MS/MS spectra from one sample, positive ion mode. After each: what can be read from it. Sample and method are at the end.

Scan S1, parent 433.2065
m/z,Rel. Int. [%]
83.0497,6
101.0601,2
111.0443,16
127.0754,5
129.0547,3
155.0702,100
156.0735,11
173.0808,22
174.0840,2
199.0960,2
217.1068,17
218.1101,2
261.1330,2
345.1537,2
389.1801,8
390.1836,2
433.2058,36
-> [M+H]+ of C20H32O10; best candidate, uncertain: 1,4,7,14,17,20-hexaoxacyclohexacosane-8,13,21,26-tetrone, O=C1CCCCC(=O)OCCOCCOC(=O)CCCCC(=O)OCCOCCO1. Class: Carboxylic acids and derivatives. Estimated probability 0.67. It comes off at 4.2 min.
Possible structures for C20H32O10 [M+H]+ (probability): 1,4,7,14,17,20-hexaoxacyclohexacosane-8,13,21,26-tetrone, O=C1CCCCC(=O)OCCOCCOC(=O)CCCCC(=O)OCCOCCO1 (67%); something else (33%)
Peaks: 433.2058 C20H33O10+ precursor; 389.1801 C18H29O9+ (C2H4O lost); 217.1068 C10H17O5+; 173.0808 C8H13O4+; 127.0754 C7H11O2+; 111.0443 C6H7O2+; 83.0497 C5H7O+

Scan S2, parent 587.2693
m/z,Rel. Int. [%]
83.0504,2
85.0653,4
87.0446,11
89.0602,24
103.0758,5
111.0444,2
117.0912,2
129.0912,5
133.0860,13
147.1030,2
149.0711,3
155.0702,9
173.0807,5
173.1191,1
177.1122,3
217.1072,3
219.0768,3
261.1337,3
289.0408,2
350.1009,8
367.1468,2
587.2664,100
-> Tentative composition C26H44NaO13+. Another ion of the same compound would help confirm this. Estimated probability 0.70. It comes off at 4.3 min.
Peaks: 587.2664 C26H44NaO13+ precursor; 289.0408 C7H13O12+; 261.1337 C12H21O6+; 217.1072 C10H17O5+; 177.1122 C8H17O4+; 173.0807 C8H13O4+; 129.0912 C7H13O2+; 117.0912 C6H13O2+; 111.0444 C6H7O2+; 103.0758 C5H11O2+; 89.0602 C4H9O2+; 87.0446 C4H7O2+; 85.0653 C5H9O+

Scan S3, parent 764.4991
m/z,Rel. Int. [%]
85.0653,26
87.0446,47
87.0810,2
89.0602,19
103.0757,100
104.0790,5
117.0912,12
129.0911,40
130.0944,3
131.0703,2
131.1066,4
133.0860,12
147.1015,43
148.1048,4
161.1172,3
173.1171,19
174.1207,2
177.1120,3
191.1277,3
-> Ion C35H74NO16+, likely [M+NH4]+ of C35H70O16; structure open. Estimated probability 0.85. It comes off at 4.2 min.
Peaks: 173.1171 C9H17O3+; 147.1015 C7H15O3+; 129.0911 C7H13O2+; 117.0912 C6H13O2+; 103.0757 C5H11O2+; 89.0602 C4H9O2+; 87.0446 C4H7O2+; 85.0653 C5H9O+

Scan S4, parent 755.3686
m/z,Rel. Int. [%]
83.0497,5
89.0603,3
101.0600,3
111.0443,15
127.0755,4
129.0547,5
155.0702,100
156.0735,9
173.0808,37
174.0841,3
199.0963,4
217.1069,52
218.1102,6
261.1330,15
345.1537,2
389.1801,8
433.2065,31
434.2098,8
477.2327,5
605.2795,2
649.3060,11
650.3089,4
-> Ion C34H59O18+, likely [M+H]+ of C34H58O18; structure open. Estimated probability 0.72. It comes off at 4.2 min.
Peaks: 649.3060 C30H49O15+; 477.2327 C22H37O11+; 433.2065 C20H33O10+; 389.1801 C18H29O9+; 261.1330 C12H21O6+; 217.1069 C10H17O5+; 199.0963 C10H15O4+; 173.0808 C8H13O4+; 129.0547 C6H9O3+; 111.0443 C6H7O2+; 83.0497 C5H7O+

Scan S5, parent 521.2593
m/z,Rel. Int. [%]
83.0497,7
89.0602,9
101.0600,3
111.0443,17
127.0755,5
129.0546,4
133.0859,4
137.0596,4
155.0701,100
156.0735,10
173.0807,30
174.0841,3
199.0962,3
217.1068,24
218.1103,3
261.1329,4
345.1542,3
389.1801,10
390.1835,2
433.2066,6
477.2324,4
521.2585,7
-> Ion C24H41O12+, likely [M+H]+ of C24H40O12; structure open. Class: Carboxylic acids and derivatives. Estimated probability 0.77. It comes off at 4.2 min.
Peaks: 521.2585 C24H41O12+ precursor; 433.2066 C20H33O10+ (C4H8O2 lost); 389.1801 C18H29O9+; 261.1329 C12H21O6+; 217.1068 C10H17O5+; 173.0807 C8H13O4+; 129.0546 C6H9O3+; 127.0755 C7H11O2+; 111.0443 C6H7O2+; 89.0602 C4H9O2+; 83.0497 C5H7O+

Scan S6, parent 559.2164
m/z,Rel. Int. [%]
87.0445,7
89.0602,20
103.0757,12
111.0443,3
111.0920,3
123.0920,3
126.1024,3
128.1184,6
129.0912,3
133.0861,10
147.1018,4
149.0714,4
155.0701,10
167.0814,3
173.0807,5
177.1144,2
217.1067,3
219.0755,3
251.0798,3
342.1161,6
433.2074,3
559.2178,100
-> By mass alone: 128.1184 C6H14N3+, 126.1024 C6H12N3+, 123.0920 C7H11N2+, 111.0920 C6H11N2+, 103.0757 C5H11O2+, 89.0602 C4H9O2+, 87.0445 C4H7O2+. Commonly read as 89.0602 (polyethylene glycol unit), though other structures fit. Formula: undetermined. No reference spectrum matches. It comes off at 4.2 min.

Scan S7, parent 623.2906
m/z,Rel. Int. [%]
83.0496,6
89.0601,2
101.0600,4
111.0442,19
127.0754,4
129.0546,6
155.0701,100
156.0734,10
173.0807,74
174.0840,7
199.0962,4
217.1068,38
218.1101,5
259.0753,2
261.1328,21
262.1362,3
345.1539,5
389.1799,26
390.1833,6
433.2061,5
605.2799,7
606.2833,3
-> Ion C28H47O15+, likely [M+H]+ of C28H46O15; structure open. Estimated probability 0.79. It comes off at 4.1 min.
Peaks: 605.2799 C28H45O14+ (H2O lost); 433.2061 C20H33O10+; 389.1799 C18H29O9+; 345.1539 C16H25O8+; 261.1328 C12H21O6+; 217.1068 C10H17O5+; 173.0807 C8H13O4+; 129.0546 C6H9O3+; 111.0442 C6H7O2+; 101.0600 C5H9O2+; 83.0496 C5H7O+

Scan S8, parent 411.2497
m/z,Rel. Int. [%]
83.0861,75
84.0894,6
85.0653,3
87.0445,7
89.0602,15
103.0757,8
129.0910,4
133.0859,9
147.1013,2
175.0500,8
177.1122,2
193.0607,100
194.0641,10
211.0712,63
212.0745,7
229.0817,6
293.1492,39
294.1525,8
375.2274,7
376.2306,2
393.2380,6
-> By mass alone: 103.0757 C5H11O2+, 89.0602 C4H9O2+, 87.0445 C4H7O2+, 83.0861 C6H11+. Formula candidates: C21H35N2O6+ (83% of fragment height). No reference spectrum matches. It comes off at 4.2 min.

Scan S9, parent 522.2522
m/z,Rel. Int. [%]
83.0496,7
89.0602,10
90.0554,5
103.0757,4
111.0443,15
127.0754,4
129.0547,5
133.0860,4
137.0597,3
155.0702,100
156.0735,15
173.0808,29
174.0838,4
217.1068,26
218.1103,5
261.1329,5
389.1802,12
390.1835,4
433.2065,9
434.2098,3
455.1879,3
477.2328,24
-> Tentative composition C23H40NO12+. Estimated probability 0.72. It comes off at 4.1 min.
Peaks: 477.2328 C22H37O11+ (CH3NO lost); 433.2065 C20H33O10+ (C3H7NO2 lost); 389.1802 C18H29O9+; 261.1329 C12H21O6+; 217.1068 C10H17O5+; 173.0808 C8H13O4+; 129.0547 C6H9O3+; 111.0443 C6H7O2+; 89.0602 C4H9O2+; 83.0496 C5H7O+

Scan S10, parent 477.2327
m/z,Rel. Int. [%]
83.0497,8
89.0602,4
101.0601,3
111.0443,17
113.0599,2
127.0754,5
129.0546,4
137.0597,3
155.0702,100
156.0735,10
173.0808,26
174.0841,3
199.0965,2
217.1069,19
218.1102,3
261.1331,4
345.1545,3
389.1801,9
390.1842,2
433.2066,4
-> Ion C22H37O11+, likely [M+H]+ of C22H36O11; structure open. Estimated probability 0.79. It comes off at 4.2 min.
Possible structures for C22H36O11 [M+H]+ (probability): O=C1CCCCC(=O)OCCOCCOC(=O)CCCCC(=O)OCCOCCOCCO1 (in silico) (20%); something else (80%)
Peaks: 389.1801 C18H29O9+ (C4H8O2 lost); 261.1331 C12H21O6+; 217.1069 C10H17O5+; 173.0808 C8H13O4+; 127.0754 C7H11O2+; 111.0443 C6H7O2+; 83.0497 C5H7O+

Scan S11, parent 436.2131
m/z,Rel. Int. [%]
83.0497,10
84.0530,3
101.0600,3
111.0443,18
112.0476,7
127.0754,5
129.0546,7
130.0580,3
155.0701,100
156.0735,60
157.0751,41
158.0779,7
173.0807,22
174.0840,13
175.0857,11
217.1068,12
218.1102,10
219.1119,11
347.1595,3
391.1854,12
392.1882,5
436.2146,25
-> Likely magnesium adduct ion: MgC16H34N3O9+. Estimated probability 0.76. It comes off at 4.1 min.

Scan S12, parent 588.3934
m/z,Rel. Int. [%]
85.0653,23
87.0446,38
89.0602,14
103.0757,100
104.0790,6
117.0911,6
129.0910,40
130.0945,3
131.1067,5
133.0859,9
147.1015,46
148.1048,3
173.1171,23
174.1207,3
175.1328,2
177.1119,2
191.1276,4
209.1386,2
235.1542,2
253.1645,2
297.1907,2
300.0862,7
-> Ion C27H58NO12+, likely [M+NH4]+ of C27H54O12; structure open. Estimated probability 0.88. It comes off at 4.1 min.
Peaks: 191.1276 C9H19O4+; 173.1171 C9H17O3+; 147.1015 C7H15O3+; 131.1067 C7H15O2+; 129.0910 C7H13O2+; 117.0911 C6H13O2+; 103.0757 C5H11O2+; 89.0602 C4H9O2+; 87.0446 C4H7O2+; 85.0653 C5H9O+

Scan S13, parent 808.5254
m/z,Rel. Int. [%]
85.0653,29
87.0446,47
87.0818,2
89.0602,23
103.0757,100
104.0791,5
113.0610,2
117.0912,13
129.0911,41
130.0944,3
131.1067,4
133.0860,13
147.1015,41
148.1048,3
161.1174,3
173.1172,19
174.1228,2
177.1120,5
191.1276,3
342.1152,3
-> By mass alone: 103.0757 C5H11O2+, 89.0602 C4H9O2+, 87.0446 C4H7O2+, 85.0653 C5H9O+. Commonly read as 89.0602 (polyethylene glycol unit), though other structures fit. Formula: undetermined. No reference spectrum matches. It comes off at 4.3 min.

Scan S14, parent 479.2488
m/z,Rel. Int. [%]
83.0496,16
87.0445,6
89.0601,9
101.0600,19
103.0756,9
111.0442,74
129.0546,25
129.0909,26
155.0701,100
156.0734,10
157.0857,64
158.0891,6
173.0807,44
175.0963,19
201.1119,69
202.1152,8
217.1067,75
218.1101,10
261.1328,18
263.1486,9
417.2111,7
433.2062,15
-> Ion C22H39O11+, likely [M+H]+ of C22H38O11; structure open. Estimated probability 0.79. It comes off at 4.3 min.
Possible structures for C22H38O11 [M+H]+ (probability): CCOC(=O)CCCCC(=O)OCCOCCOCCOC(=O)CCCCC(=O)OCCO (in silico) (7%); CCOC(=O)CCCCC(=O)OCCOCCOC(=O)CCCCC(=O)OCCOCCO (in silico) (3%); something else (90%)
Peaks: 433.2062 C20H33O10+ (C2H6O lost); 417.2111 C20H33O9+ (C2H6O2 lost); 263.1486 C12H23O6+; 261.1328 C12H21O6+; 217.1067 C10H17O5+; 201.1119 C10H17O4+; 175.0963 C8H15O4+; 173.0807 C8H13O4+; 157.0857 C8H13O3+; 129.0909 C7H13O2+; 129.0546 C6H9O3+; 111.0442 C6H7O2+; 103.0756 C5H11O2+; 101.0600 C5H9O2+; 89.0601 C4H9O2+; 87.0445 C4H7O2+; 83.0496 C5H7O+

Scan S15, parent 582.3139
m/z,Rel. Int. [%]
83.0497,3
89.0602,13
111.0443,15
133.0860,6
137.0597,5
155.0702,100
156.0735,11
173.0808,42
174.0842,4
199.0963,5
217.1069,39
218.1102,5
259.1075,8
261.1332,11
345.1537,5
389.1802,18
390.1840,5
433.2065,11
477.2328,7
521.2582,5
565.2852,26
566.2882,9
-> Tentative composition C26H48NO13+. Estimated probability 0.54. It comes off at 4.2 min.
Peaks: 565.2852 C26H45O13+ (NH3 lost); 521.2582 C24H41O12+ (C2H7NO lost); 477.2328 C22H37O11+; 433.2065 C20H33O10+; 389.1802 C18H29O9+; 345.1537 C16H25O8+; 261.1332 C12H21O6+; 217.1069 C10H17O5+; 199.0963 C10H15O4+; 173.0808 C8H13O4+; 137.0597 C8H9O2+; 111.0443 C6H7O2+; 89.0602 C4H9O2+

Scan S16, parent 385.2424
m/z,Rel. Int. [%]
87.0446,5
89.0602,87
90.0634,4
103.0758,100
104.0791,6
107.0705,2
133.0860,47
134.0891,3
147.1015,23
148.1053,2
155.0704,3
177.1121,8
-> [M+H]+ of C17H36O9; best candidate, uncertain: COCCOCCOCCOCCOCCOCCOCCOCCO. Class: Organooxygen compounds. Estimated probability 0.53. It comes off at 4.3 min.
Possible structures for C17H36O9 [M+H]+ (probability): COCCOCCOCCOCCOCCOCCOCCOCCO (53%); something else (47%)
Peaks: 177.1121 C8H17O4+; 147.1015 C7H15O3+; 103.0758 C5H11O2+; 89.0602 C4H9O2+; 87.0446 C4H7O2+

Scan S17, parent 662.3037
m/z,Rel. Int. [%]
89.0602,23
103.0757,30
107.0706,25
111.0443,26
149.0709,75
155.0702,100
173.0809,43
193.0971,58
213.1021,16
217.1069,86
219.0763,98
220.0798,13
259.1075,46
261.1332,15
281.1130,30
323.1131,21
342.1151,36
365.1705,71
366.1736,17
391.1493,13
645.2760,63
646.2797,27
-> Tentative composition C31H44N5O11+. Estimated probability 0.63. It comes off at 4.3 min.
Peaks: 645.2760 C31H41N4O11+ (NH3 lost); 365.1705 C18H25N2O6+; 281.1130 C13H17N2O5+; 261.1332 C12H21O6+; 259.1075 C14H15N2O3+; 219.0763 C11H11N2O3+; 217.1069 C10H17O5+; 213.1021 C13H13N2O+; 193.0971 C10H13N2O2+; 173.0809 C8H13O4+; 149.0709 C8H9N2O+; 111.0443 C6H7O2+; 107.0706 C4H11O3+; 103.0757 C5H11O2+; 89.0602 C4H9O2+

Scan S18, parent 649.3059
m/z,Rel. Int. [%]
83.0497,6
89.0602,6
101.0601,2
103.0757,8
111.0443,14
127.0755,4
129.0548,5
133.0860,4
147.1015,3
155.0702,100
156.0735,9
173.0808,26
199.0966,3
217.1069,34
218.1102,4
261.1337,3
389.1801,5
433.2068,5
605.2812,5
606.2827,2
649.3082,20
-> Tentative composition C30H49O15+. Estimated probability 0.66. It comes off at 4.2 min.
Possible structures for C30H48O15 [M+H]+ (probability): O=C1CCCCC(=O)OCCOCCOC(=O)CCCCC(=O)OCCOCCOC(=O)CCCCC(=O)OCCOCCO1 (in silico) (22%); something else (78%)
Peaks: 649.3082 C30H49O15+ precursor; 605.2812 C28H45O14+ (C2H4O lost); 433.2068 C20H33O10+; 389.1801 C18H29O9+; 217.1069 C10H17O5+; 173.0808 C8H13O4+; 129.0548 C6H9O3+; 127.0755 C7H11O2+; 111.0443 C6H7O2+; 103.0757 C5H11O2+; 89.0602 C4H9O2+; 83.0497 C5H7O+

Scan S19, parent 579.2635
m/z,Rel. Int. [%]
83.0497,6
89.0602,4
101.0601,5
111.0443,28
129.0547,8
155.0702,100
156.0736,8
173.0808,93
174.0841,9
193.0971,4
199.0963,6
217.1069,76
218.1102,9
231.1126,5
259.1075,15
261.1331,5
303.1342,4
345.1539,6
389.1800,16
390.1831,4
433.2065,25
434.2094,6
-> Ion C26H43O14+, likely [M+H]+ of C26H42O14; structure open. Estimated probability 0.71. It comes off at 4.2 min.
Possible structures for C26H42O14 [M+H]+ (probability): O=C(O)CCCCC(=O)OCCOCCOC(=O)CCCCC(=O)OCCOCCOC(=O)CCCCC(=O)O (in silico) (18%); something else (82%)
Peaks: 433.2065 C20H33O10+; 389.1800 C18H29O9+; 345.1539 C16H25O8+; 261.1331 C12H21O6+; 217.1069 C10H17O5+; 199.0963 C10H15O4+; 173.0808 C8H13O4+; 129.0547 C6H9O3+; 111.0443 C6H7O2+; 101.0601 C5H9O2+; 89.0602 C4H9O2+; 83.0497 C5H7O+

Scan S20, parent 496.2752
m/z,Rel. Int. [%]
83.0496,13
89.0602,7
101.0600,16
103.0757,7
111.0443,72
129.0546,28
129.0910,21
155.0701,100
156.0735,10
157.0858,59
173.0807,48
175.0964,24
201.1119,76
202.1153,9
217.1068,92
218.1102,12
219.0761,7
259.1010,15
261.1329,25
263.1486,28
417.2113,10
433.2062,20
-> Tentative composition C22H42NO11+. Estimated probability 0.55. It comes off at 4.3 min.
Peaks: 433.2062 C20H33O10+ (C2H9NO lost); 417.2113 C20H33O9+ (C2H9NO2 lost); 263.1486 C12H23O6+; 261.1329 C12H21O6+; 259.1010 C18H13NO+•; 217.1068 C10H17O5+; 201.1119 C10H17O4+; 175.0964 C8H15O4+; 173.0807 C8H13O4+; 157.0858 C8H13O3+; 129.0910 C7H13O2+; 129.0546 C6H9O3+; 111.0443 C6H7O2+; 103.0757 C5H11O2+; 101.0600 C5H9O2+; 89.0602 C4H9O2+; 83.0496 C5H7O+

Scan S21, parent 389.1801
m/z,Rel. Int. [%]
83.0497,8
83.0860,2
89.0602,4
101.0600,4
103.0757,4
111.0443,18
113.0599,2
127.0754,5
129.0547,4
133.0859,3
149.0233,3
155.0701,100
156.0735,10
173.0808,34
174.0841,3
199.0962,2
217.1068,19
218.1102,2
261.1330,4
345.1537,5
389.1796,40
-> Tentative composition C18H29O9+. May be an in-source fragment. Estimated probability 0.85. It comes off at 4.2 min.
Peaks: 389.1796 C18H29O9+ precursor; 345.1537 C16H25O8+ (C2H4O lost); 261.1330 C12H21O6+; 217.1068 C10H17O5+; 173.0808 C8H13O4+; 129.0547 C6H9O3+; 127.0754 C7H11O2+; 111.0443 C6H7O2+; 103.0757 C5H11O2+; 83.0497 C5H7O+

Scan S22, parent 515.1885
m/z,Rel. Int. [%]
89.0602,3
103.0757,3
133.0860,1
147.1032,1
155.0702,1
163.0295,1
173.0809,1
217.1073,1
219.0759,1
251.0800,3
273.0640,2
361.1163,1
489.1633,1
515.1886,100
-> Ion C22H36KO11+, likely [M+K]+ of C22H36O11; structure open. Class: Carboxylic acids and derivatives. Another ion of the same compound would help confirm this. Estimated probability 0.87. It comes off at 4.2 min.
Peaks: 515.1886 C22H36KO11+ precursor; 217.1073 C10H17O5+; 173.0809 C8H13O4+; 103.0757 C5H11O2+; 89.0602 C4H9O2+

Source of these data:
Species: Homo sapiens
Instrument: Q Exactive
Study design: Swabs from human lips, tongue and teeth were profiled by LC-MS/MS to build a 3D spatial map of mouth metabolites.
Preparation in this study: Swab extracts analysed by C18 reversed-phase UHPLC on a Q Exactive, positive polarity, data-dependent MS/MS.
Material: mouth swab
Method: C18 RP-UHPLC, Q Exactive, positive mode
Data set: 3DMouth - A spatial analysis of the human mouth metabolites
